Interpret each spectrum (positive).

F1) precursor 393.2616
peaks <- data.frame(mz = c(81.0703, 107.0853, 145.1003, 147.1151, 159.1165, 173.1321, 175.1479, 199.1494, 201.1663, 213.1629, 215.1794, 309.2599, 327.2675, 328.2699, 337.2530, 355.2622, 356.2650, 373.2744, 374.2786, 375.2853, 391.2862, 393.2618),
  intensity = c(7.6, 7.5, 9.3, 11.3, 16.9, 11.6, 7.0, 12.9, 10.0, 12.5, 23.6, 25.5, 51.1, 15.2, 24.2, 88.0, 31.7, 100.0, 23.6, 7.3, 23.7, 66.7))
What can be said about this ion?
Small ions: 173.1321 C13H17+, 159.1165 C12H15+, 107.0853 C8H11+, 81.0703 C6H9+. Elutes at 4.8 min.

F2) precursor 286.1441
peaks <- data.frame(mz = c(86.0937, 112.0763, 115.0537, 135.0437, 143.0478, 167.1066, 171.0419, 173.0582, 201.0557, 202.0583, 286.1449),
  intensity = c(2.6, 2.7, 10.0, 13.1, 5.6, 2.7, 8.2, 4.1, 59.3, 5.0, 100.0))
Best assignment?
The ion is C17H20NO3+. A better scan would help confirm this. Elutes at 4.8 min.

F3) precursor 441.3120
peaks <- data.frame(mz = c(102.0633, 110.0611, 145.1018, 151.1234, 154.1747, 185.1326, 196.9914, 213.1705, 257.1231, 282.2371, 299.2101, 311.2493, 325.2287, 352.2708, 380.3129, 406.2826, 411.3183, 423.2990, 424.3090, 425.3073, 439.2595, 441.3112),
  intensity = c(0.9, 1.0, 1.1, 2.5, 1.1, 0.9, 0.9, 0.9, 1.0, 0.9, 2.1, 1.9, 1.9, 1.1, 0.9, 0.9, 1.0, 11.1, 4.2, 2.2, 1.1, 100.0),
  label = c(NA, NA, "C11H13+", "C9H15N2+", NA, "C14H17+", NA, NA, NA, NA, NA, NA, NA, "C20H36N2O3+•", NA, NA, NA, "C27H39N2O2+ loss of H2O", "C27H40N2O2+•", NA, NA, "C27H41N2O3+ (precursor)"))
What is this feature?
Best ion formula, uncertain: C27H41N2O3+. A better scan would help confirm this. Estimated probability 0.78. Elutes at 4.8 min.

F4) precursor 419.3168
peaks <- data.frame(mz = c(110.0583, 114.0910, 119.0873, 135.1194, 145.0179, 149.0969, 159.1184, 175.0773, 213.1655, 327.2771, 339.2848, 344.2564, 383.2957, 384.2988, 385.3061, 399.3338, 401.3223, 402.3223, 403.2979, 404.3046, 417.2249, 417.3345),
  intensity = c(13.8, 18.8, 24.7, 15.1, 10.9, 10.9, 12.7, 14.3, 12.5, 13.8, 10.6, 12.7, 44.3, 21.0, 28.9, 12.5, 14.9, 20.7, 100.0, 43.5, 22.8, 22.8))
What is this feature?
The ion is C26H43O4+. A better scan would help confirm this. Much of the strong signal is not assigned to this ion. Elutes at 4.8 min.

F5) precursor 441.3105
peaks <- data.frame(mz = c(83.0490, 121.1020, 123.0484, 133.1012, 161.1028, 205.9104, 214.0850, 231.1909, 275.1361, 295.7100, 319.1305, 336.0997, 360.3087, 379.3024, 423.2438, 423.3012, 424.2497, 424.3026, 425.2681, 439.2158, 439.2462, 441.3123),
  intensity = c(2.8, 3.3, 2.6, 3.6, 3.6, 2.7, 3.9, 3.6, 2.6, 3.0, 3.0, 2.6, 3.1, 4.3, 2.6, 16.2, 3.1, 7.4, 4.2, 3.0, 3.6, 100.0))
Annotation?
Best ion formula, uncertain: C27H41N2O3+. Elutes at 4.8 min.

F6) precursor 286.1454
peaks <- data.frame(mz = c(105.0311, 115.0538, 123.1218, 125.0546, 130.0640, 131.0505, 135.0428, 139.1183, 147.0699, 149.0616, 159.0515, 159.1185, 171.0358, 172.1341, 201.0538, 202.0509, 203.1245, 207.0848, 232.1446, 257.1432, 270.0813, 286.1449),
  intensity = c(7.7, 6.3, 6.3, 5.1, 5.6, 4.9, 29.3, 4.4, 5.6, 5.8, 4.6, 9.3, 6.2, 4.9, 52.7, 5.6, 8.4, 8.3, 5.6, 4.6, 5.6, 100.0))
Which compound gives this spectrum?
No annotation. Elutes at 4.9 min.

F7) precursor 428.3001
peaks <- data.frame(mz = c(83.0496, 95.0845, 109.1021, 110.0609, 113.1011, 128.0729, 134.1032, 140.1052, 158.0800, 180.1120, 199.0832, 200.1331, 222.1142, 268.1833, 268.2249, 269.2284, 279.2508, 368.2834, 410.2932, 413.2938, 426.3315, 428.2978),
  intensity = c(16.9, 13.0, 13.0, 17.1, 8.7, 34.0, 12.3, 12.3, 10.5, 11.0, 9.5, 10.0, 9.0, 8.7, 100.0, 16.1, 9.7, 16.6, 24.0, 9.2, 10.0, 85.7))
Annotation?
Best ion formula, uncertain: C23H42NO6+. Elutes at 4.9 min.

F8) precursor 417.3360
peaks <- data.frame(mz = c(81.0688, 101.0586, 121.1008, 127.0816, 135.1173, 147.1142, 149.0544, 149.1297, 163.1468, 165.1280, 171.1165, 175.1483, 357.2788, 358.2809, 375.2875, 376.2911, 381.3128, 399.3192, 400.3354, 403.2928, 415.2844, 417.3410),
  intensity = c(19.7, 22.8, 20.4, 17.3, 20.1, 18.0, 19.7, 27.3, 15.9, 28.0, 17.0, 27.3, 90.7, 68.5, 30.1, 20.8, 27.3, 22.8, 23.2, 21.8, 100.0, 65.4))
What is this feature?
Small ions: 171.1165 C13H15+, 135.1173 C10H15+, 121.1008 C9H13+. Elutes at 4.9 min.

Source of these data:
Organism: Homo sapiens
Acquired on: maXis
Sample: material: feces
Title: Danone fermentation study
